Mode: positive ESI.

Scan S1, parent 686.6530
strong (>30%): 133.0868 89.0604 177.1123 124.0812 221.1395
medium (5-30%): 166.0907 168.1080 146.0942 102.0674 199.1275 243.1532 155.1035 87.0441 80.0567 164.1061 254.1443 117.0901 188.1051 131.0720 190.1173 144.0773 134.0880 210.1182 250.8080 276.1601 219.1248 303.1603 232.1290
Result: Small ions: 89.0604 C4H9O2+, 87.0441 C4H7O2+. No confident formula. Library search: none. Observed at 4.1 min.

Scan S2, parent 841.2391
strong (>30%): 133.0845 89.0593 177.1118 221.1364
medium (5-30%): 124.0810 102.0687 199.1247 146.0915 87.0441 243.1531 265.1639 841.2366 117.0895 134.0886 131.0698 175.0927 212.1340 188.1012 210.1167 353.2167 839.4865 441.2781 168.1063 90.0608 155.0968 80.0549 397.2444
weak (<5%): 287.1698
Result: Small ions: 146.0915 C5H12N3O2+, 89.0593 C4H9O2+, 87.0441 C4H7O2+. No confident formula. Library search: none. Observed at 4.3 min.

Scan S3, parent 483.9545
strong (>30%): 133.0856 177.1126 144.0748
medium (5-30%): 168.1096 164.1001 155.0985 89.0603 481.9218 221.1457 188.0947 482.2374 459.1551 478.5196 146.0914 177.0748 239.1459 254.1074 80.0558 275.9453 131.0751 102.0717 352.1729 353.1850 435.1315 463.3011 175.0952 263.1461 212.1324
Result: Small ions: 146.0914 C5H12N3O2+, 89.0603 C4H9O2+. No confident formula. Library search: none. Observed at 3.7 min.

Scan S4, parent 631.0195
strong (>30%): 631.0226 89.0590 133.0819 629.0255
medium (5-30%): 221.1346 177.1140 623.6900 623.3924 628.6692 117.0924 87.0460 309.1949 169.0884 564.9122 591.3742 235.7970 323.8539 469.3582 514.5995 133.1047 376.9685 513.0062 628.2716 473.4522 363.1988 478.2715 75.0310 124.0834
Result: Small ions: 117.0924 C6H13O2+, 89.0590 C4H9O2+. No confident formula. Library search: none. Observed at 3.9 min.

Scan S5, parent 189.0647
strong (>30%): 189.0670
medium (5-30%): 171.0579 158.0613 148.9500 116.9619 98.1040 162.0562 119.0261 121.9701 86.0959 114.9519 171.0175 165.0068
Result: Best ion formula, uncertain: C10H9N2O2+. This scan alone may not settle the call. Observed at 1.7 min.

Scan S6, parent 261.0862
strong (>30%): 261.0883 [C13H13N2O4+ precursor] 215.0833 [C12H11N2O2+ (CH2O2 lost)]
medium (5-30%): 244.0744 216.0887 197.0701 [C12H9N2O+ (CH2O2 + H2O lost)] 170.0620 187.0873 [C11H11N2O+ (C2H2O3 lost)] 243.0752 [C13H11N2O3+ (H2O lost)] 153.0743 194.0103 145.0517
weak (<5%): 122.0626 151.1121 226.9395 169.0415 200.0692 [C12H10NO2+ (CH3NO2 lost)] 208.9678 158.0510 213.9899 114.0460 190.0106 217.0946 84.9598 110.0580 130.0841 87.0251 195.0099 222.0315
Result: C13H13N2O4+; most likely C13H12N2O4 as [M+H]+. No structure assigned. This scan alone may not settle the call. Estimated probability 0.71. Observed at 2.4 min.

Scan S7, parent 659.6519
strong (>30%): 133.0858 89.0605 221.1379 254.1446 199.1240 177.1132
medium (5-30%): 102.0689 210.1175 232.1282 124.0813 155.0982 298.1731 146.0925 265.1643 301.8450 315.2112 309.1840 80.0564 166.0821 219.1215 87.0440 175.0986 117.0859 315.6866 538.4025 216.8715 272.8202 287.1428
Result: Small ions: 89.0605 C4H9O2+, 87.0440 C4H7O2+. No confident formula. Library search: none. Observed at 4.1 min.

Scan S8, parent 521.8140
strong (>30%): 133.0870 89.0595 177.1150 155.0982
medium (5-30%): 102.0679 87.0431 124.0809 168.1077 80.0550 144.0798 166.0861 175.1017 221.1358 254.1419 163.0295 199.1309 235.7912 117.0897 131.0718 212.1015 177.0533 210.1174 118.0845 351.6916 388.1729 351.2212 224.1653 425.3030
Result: Small ions: 89.0595 C4H9O2+, 87.0431 C4H7O2+. No confident formula. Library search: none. Observed at 3.9 min.

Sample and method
Sample origin: Homo sapiens
MS platform: impact
Study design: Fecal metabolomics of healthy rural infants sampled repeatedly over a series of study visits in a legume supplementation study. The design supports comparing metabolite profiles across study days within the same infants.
Run details: extract: ethanol-water (9:1); clinical group: healthy; material: feces; time: day 2; method: C18 reverse phase, ESI positive, Maxis Impact HD
Study: Malawi Legume Study
